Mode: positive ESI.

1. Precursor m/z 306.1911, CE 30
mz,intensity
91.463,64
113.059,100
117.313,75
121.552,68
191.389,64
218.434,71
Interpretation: Ion formula C14H28NO6+; adduct and structure open. This scan alone may not settle the call. Some main peaks are unassigned, so the spectrum may be mixed. Retention 144 s.

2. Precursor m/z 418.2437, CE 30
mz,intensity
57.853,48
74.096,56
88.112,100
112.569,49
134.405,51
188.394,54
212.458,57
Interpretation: Tentative composition C20H36NO8+. This scan alone may not settle the call. Some main peaks are unassigned, so the spectrum may be mixed. The spectrum may be mixed. Retention 144 s.

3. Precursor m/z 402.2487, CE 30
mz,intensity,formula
50.987,33,
71.976,31,
88.112,100,C5H14N+
94.976,36,
102.128,67,C6H16N+
177.843,29,
246.878,34,
Interpretation: Tentative composition C20H36NO7+. This scan alone may not settle the call. (p = 0.80) The spectrum may be mixed. Retention 145 s.

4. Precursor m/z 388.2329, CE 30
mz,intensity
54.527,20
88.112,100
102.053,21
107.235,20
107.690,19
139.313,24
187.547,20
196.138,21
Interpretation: Tentative composition C19H34NO7+. Another ion of the same compound would help confirm this. Some main peaks are unassigned, so the spectrum may be mixed. The spectrum may be mixed. Retention 145 s.

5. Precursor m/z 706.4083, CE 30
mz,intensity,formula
86.096,4,
111.067,3,
184.052,4,
184.073,100,C5H15NO4P+
Interpretation: Tentative composition C38H61NO9P+. Another ion of the same compound would help confirm this. (p = 0.59). Retention 145 s.

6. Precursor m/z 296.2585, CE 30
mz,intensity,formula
55.044,22,
62.060,100,C2H8NO+
102.172,22,
126.288,20,
296.257,31,C18H34NO2+ (precursor)
Interpretation: Tentatively the lipid NAE 16:2 (C18H33NO2, [M+H]+). This scan alone may not settle the call. (p = 0.55). Retention 145 s.

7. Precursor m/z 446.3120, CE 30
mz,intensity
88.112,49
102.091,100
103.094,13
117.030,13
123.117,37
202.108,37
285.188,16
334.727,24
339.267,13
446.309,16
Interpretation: Low-mass fragments fit 123.117 C9H15+, 102.091 C5H12NO+, 88.112 C5H14N+. The spectrum may be mixed. Retention 145 s.

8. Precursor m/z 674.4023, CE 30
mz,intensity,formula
184.052,3,
184.073,100,C5H15NO4P+
674.409,4,C34H61NO10P+ (precursor)
Interpretation: Probably PS 28:3, C34H60NO10P, as [M+H]+. This scan alone may not settle the call. (p = 0.77). Retention 145 s.

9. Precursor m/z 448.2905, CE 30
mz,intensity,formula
59.060,21,
74.097,18,C4H12N+
88.112,100,C5H14N+
97.064,19,C6H9O+
99.044,22,C5H7O2+
115.076,17,C6H11O2+
167.134,19,
Interpretation: Tentative composition C22H42NO8+. (p = 0.51). Retention 146 s.

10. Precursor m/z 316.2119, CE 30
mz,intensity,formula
102.091,72,C5H12NO+
111.044,49,C6H7O2+
114.862,29,
216.125,36,
316.212,100,C16H30NO5+ (precursor)
Interpretation: Ion formula C16H30NO5+; adduct and structure open. This scan alone may not settle the call. (p = 0.95). Retention 146 s.
Candidates for C16H29NO5 [M+H]+, with the chance of each: COC(=O)CCC(=O)OCCN1C(C)(C)CC(O)CC1(C)C, p=13%; other, p=87%

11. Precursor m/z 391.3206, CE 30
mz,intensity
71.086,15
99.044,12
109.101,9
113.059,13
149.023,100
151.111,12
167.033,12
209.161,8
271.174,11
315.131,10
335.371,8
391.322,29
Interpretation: Ion formula C25H43O3+; adduct and structure open. The spectrum may be mixed. Retention 146 s.

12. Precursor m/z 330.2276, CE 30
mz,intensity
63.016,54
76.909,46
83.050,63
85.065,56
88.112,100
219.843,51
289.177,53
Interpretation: Tentative composition C17H32NO5+. The spectrum may be mixed. Retention 146 s.

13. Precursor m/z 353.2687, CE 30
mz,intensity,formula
69.070,85,C5H9+
109.101,91,C8H13+
134.887,73,
151.148,100,C11H19+
224.752,68,
233.790,62,
Interpretation: Tentative composition C21H37O4+. This scan alone may not settle the call. (p = 0.81) The spectrum may be mixed. Retention 146 s.

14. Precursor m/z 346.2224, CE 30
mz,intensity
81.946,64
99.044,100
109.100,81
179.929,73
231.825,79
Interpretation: Ion formula C17H32NO6+; adduct and structure open. This scan alone may not settle the call. Some main peaks are unassigned, so the spectrum may be mixed. Retention 147 s.

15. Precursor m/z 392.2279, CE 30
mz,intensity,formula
83.049,26,C5H7O+
88.112,100,C5H14N+
92.971,23,
97.065,59,C6H9O+
99.044,40,C5H7O2+
101.059,29,C5H9O2+
113.060,63,C6H9O2+
115.076,29,C6H11O2+
123.080,39,C8H11O+
149.023,35,C8H5O3+
Interpretation: Tentative composition C18H34NO8+. (p = 0.68). Retention 147 s.

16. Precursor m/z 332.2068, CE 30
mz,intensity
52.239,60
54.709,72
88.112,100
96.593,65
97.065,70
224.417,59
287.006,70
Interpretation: Tentative composition C16H30NO6+. This scan alone may not settle the call. Some main peaks are unassigned, so the spectrum may be mixed. Retention 147 s.

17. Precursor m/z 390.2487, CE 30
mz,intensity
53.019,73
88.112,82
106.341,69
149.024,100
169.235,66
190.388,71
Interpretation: Tentative composition C19H36NO7+. This scan alone may not settle the call. Some main peaks are unassigned, so the spectrum may be mixed. Retention 148 s.

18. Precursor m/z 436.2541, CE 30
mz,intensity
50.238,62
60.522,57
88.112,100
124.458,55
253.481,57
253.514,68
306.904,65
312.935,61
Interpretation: Tentative composition C20H38NO9+. Another ion of the same compound would help confirm this. Some main peaks are unassigned, so the spectrum may be mixed. Retention 148 s.

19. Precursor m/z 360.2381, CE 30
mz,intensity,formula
60.081,57,C3H10N+
74.901,54,
88.112,100,C5H14N+
99.044,72,C5H7O2+
104.091,70,
109.065,67,C7H9O+
210.800,51,
213.890,57,
215.143,60,C15H19O+ (loss of C3H15NO5)
284.130,56,
Interpretation: Tentative composition C18H34NO6+. This scan alone may not settle the call. (p = 0.88) The spectrum may be mixed. Retention 148 s.

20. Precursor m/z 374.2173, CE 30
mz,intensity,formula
88.112,100,C5H14N+
99.044,47,C5H7O2+
123.080,63,C8H11O+
134.922,46,
169.086,70,C9H13O3+
173.113,55,
Interpretation: Tentative composition C18H32NO7+. This scan alone may not settle the call. (p = 0.74) The spectrum may be mixed. Retention 148 s.

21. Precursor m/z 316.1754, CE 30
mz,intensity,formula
56.006,33,
69.042,36,
102.091,100,C5H12NO+
111.044,70,C6H7O2+
123.116,49,C9H15+ (loss of C6H11NO6)
125.132,37,C9H17+ (loss of C6H9NO6)
133.027,40,
Interpretation: Tentative composition C15H26NO6+. This scan alone may not settle the call. (p = 0.87) The spectrum may be mixed. Retention 148 s.

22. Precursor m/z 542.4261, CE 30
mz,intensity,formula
85.101,20,C6H13+
86.096,18,
88.112,15,
89.060,25,C4H9O2+
104.106,83,
133.085,30,C6H13O3+
146.982,22,
216.020,13,
238.073,14,
483.250,100,
484.251,16,
Interpretation: Ion formula C27H60NO9+; adduct and structure open. Class: Organooxygen compounds. This scan alone may not settle the call. (p = 0.98) The spectrum may be mixed. Retention 148 s.

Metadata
Organism: Caenorhabditis elegans
MS platform: Thermo Orbitrap ID-X Tribrid
Study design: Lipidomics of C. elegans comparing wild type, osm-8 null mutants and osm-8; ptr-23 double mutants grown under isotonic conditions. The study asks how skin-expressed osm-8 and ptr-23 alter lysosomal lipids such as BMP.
Sample: material: whole worms (day 1 adults); medium: NGM plates with OP50, 51 mM NaCl; method: positive mode lipidomics, C18; time: day 1 adult; genotype: osm-8(dr170) mutant
Data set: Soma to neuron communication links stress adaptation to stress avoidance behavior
